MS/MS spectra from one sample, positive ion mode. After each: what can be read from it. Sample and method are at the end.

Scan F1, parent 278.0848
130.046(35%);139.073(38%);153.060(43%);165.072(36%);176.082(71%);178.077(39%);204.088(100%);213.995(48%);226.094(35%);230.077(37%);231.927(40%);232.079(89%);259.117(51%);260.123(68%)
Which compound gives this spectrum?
Mass differences fit CH2O2 to 232.079. Formula: undetermined. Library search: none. It comes off at 38 s.

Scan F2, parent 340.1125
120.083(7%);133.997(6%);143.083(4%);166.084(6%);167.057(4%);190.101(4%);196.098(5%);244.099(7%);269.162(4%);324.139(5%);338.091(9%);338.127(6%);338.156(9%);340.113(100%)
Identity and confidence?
Formula: undetermined. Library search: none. It comes off at 43 s.

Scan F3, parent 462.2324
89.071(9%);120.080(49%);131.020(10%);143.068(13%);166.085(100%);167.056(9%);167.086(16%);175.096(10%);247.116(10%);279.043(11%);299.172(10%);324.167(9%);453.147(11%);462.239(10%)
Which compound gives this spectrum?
Fragments with one fitting formula: 120.080 C8H10N+, 89.071 C3H9N2O+. Formula: undetermined. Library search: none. It comes off at 44 s.

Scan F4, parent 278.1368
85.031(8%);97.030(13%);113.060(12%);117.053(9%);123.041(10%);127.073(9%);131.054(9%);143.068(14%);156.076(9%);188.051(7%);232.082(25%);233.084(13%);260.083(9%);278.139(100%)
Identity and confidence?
Tentative composition C15H20NO4+. A better scan would help confirm this. It comes off at 49 s.

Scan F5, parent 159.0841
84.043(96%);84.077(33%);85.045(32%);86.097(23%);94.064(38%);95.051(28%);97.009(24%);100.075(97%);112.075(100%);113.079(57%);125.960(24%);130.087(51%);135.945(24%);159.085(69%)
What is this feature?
Mass differences fit CH2O2 to 113.079. Fragments with one fitting formula: 86.097 C5H12N+. Formula: undetermined. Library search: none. It comes off at 50 s.

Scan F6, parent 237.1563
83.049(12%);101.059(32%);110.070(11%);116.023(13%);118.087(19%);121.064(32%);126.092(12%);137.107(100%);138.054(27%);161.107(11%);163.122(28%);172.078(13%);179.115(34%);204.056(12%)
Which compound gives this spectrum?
Fragments with one fitting formula: 126.092 C7H12NO+, 118.087 C5H12NO2+. Formula: undetermined. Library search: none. It comes off at 105 s.

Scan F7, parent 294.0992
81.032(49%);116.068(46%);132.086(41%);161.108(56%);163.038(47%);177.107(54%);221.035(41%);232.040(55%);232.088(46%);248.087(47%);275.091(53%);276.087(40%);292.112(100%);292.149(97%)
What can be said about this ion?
Mass differences fit H2O to 276.087. Formula: undetermined. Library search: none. It comes off at 109 s.

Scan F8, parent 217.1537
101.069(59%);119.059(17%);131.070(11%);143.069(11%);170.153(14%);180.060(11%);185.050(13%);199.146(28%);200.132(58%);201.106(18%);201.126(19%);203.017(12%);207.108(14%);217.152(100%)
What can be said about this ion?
Fragments: 143.069 C7H11O3+, 131.070 C6H11O3+, 119.059 C7H7N2+. C10H21N2O3+; most likely C10H20N2O3 as [M+H]+. No structure assigned. It comes off at 110 s.

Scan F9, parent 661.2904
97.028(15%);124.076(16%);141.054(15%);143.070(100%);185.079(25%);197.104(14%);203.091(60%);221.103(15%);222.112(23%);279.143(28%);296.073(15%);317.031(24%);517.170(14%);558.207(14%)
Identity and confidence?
Tentative composition C27H49O18+. This ion alone may not settle the call. Estimated probability 0.79. It comes off at 122 s.

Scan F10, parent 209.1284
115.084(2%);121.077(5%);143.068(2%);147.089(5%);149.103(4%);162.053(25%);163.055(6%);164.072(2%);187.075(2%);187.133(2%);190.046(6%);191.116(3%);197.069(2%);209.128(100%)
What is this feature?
Fragment formulas: 191.116 C11H15N2O+, 121.077 C7H9N2+. Tentative composition C11H17N2O2+. It comes off at 123 s.

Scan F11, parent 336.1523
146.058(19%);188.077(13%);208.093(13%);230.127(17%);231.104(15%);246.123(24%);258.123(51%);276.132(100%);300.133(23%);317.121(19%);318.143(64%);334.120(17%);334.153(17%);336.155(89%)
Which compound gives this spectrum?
Mass differences fit H2O to 318.143, 2 H2O to 300.133, C2H4O2 to 276.132. Formula candidates: C16H22N3O5+, score 0.23; C14H23N3NaO5+, score 0.11. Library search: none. It comes off at 124 s.

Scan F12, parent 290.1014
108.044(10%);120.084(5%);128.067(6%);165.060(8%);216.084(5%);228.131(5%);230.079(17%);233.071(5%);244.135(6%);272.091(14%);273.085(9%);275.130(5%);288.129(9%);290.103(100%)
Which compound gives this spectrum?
Mass differences fit H2O to 272.091, C2H4O2 to 230.079. Formula: undetermined. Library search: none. It comes off at 131 s.

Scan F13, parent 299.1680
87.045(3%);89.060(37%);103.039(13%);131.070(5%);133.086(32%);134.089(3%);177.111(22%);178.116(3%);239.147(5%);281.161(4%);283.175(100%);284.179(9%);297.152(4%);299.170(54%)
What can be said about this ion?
Formula candidates: C12H27O8+, score 0.67. The first would be C12H26O8 as [M+H]+. If C12H27O8+: fragments: 177.111 C8H17O4+, 133.086 C6H13O3+, 103.039 C4H7O3+, 89.060 C4H9O2+. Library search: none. It comes off at 134 s.

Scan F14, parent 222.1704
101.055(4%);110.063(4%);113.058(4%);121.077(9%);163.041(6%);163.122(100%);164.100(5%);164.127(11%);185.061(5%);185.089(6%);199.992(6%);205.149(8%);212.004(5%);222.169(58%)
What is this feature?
C11H20N5+; most likely C11H19N5 as [M+H]+. No structure assigned. A better scan would help confirm this. Estimated probability 0.90. It comes off at 138 s.

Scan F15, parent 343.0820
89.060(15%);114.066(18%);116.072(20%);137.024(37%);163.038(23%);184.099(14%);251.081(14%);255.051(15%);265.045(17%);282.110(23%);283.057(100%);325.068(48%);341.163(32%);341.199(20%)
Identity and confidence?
Fragment formulas: 325.068 C18H13O6+, 163.038 C9H7O3+, 137.024 C7H5O3+. Tentative composition C18H15O7+. It comes off at 139 s.

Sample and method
Species: Homo sapiens
MS platform: maXis
Study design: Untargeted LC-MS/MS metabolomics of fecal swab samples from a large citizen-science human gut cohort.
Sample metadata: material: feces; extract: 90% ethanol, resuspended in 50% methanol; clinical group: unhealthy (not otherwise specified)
Title: AmericanGut3K dataset
Keywords: Fecal
